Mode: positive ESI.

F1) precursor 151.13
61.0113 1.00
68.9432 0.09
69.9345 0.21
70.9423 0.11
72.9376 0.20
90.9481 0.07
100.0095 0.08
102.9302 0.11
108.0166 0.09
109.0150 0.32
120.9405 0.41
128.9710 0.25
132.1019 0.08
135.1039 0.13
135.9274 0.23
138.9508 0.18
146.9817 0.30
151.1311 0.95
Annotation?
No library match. No formula scored well. Retention time: 50 s.

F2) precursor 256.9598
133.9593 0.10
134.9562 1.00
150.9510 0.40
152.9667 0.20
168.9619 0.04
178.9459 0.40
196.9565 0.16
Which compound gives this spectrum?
Likely inorganic or metal-containing ion. Retention time: 50 s.

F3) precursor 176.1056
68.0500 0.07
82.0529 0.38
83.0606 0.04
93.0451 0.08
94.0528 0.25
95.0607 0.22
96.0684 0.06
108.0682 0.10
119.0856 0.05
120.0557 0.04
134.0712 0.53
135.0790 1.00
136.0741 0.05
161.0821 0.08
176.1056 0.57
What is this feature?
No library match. No formula scored well. Fragments with one fitting formula: 161.0821 C8H9N4+, 134.0712 C7H8N3+, 119.0856 C9H11+, 68.0500 C4H6N+. Retention time: 49 s.

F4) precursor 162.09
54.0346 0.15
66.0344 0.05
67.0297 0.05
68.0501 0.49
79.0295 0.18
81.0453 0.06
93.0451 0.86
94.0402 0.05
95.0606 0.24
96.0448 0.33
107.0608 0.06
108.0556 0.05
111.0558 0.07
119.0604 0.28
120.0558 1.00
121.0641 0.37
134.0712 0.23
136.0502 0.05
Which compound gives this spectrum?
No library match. No formula scored well. Fragments with one fitting formula: 134.0712 C7H8N3+, 120.0558 C6H6N3+, 119.0604 C7H7N2+, 108.0556 C5H6N3+, 107.0608 C6H7N2+, 96.0448 C5H6NO+, 95.0606 C5H7N2+, 93.0451 C5H5N2+, 68.0501 C4H6N+, 66.0344 C4H4N+. Retention time: 28 s.

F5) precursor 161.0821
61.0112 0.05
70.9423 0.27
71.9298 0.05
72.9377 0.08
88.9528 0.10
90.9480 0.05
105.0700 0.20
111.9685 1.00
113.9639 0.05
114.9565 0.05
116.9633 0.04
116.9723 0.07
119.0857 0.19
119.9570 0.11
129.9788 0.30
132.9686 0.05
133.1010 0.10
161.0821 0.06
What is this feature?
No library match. No formula scored well. Fragments with one fitting formula: 119.0857 C9H11+, 105.0700 C8H9+. Retention time: 50 s.

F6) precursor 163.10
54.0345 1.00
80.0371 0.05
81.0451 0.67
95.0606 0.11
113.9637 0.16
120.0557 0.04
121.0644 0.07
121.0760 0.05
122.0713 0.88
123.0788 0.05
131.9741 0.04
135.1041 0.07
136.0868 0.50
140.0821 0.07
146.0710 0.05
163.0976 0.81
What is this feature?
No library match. No formula scored well. Fragments with one fitting formula: 95.0606 C5H7N2+, 81.0451 C4H5N2+. Retention time: 49 s.

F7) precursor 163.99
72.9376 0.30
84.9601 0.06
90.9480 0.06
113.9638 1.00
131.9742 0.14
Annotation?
Likely inorganic or metal-containing ion. Retention time: 50 s.

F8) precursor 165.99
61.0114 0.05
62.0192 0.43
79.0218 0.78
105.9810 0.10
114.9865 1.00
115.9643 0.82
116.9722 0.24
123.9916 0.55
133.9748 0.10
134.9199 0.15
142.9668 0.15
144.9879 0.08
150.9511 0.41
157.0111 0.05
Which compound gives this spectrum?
Likely inorganic or metal-containing ion. Retention time: 51 s.

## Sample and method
Source: Euphorbiaceae
MS platform: Q-Exactive Plus
Preparation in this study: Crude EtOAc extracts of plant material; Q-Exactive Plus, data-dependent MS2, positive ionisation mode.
Extract: ethyl acetate
Material: plant crude extract
Method: Q-Exactive Plus, ddMS2, positive mode
Setting: New Caledonia
Data set: New Caledonian Euphorbiaceae part1
MassIVE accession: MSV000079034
